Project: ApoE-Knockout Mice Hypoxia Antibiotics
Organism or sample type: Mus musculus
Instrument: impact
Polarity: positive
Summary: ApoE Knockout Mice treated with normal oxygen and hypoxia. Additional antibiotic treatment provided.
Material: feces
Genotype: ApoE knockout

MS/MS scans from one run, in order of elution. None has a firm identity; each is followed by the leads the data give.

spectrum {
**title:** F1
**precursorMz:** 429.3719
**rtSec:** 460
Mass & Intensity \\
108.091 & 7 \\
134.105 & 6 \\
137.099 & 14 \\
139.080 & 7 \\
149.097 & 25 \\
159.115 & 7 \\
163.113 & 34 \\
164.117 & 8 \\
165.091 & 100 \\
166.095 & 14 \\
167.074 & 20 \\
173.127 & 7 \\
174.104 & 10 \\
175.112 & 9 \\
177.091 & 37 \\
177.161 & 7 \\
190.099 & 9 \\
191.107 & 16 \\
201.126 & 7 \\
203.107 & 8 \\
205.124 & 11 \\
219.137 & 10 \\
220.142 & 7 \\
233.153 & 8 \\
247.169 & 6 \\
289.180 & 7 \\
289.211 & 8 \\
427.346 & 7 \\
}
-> Ion formula C29H49O2+; adduct and structure open. This scan alone may not settle the call.

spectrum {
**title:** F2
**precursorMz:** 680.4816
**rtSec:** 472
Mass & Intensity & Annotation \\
128.034 & 9 &  \\
177.121 & 13 &  \\
184.074 & 35 & C12H10NO+ \\
250.226 & 11 &  \\
251.209 & 9 &  \\
264.271 & 20 &  \\
265.270 & 14 &  \\
282.281 & 21 &  \\
284.293 & 10 & C18H38NO+ \\
292.297 & 13 &  \\
293.227 & 9 &  \\
300.290 & 10 &  \\
312.329 & 9 &  \\
383.142 & 21 &  \\
439.199 & 27 & C26H32O4P+ \\
495.264 & 100 & C30H40O4P+ \\
496.271 & 20 & C30H41O4P+• \\
551.328 & 49 & C34H48O4P+ \\
552.330 & 22 &  \\
592.837 & 10 &  \\
607.391 & 79 & C38H56O4P+ loss of C4H11N \\
608.396 & 25 &  \\
609.403 & 12 & C38H58O4P+ loss of C4H9N \\
612.493 & 10 &  \\
663.446 & 20 &  \\
664.456 & 17 & C42H65O4P+• \\
664.614 & 11 &  \\
665.647 & 11 &  \\
}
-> Best ion formula, uncertain: C42H67NO4P+. This scan alone may not settle the call. Confidence 0.82.

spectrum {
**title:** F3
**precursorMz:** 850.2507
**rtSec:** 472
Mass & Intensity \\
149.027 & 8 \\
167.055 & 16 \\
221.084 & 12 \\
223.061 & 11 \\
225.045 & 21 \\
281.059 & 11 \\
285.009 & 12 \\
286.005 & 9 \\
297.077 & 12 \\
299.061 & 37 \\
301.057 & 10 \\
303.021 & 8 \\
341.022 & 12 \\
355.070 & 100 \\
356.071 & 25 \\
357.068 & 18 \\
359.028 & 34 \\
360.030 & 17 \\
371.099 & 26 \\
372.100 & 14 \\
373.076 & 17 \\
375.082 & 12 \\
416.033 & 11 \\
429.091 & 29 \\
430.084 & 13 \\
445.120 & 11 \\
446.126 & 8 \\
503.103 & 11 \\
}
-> Reads as siloxane background ion. Confidence 0.95.

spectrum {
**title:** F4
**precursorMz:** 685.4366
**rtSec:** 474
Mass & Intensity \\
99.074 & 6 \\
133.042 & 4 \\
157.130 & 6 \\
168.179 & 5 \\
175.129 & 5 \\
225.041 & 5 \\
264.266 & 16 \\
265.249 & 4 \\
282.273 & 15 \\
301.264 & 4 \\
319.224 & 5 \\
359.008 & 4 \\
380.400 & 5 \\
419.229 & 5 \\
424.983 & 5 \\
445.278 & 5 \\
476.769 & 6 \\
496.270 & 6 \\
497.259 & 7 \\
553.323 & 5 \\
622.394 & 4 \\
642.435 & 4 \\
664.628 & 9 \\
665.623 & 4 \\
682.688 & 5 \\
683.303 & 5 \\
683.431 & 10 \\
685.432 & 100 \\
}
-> Best ion formula, uncertain: C42H63NaO4P+. Another ion of the same compound would help confirm this.

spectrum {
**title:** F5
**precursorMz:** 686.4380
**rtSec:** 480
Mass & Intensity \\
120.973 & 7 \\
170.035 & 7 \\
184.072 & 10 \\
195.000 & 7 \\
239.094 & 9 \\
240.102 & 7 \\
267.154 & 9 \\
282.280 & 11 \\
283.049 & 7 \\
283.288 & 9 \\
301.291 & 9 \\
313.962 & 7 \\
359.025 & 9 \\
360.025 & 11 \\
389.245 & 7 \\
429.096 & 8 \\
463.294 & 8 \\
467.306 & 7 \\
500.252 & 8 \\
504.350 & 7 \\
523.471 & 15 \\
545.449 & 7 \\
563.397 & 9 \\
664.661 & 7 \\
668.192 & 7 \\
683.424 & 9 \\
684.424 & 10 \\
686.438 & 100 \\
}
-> A weak lead: PS 30:2, C36H66NO10P, [M+H-H2O]+.

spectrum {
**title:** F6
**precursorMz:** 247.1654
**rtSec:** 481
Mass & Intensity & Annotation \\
83.058 & 5 &  \\
91.046 & 4 &  \\
95.060 & 3 &  \\
106.065 & 5 & C7H8N+ \\
107.061 & 22 & C6H7N2+ \\
122.073 & 3 &  \\
124.086 & 100 & C6H10N3+ \\
125.089 & 13 &  \\
126.021 & 3 &  \\
132.090 & 3 &  \\
140.057 & 3 &  \\
147.064 & 4 &  \\
148.085 & 34 & C8H10N3+ loss of C4H9N3 \\
149.088 & 5 &  \\
165.114 & 13 &  \\
190.097 & 8 &  \\
244.117 & 4 &  \\
}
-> Best ion formula, uncertain: C12H19N6+. The call may need more than this one scan. Confidence 0.58.
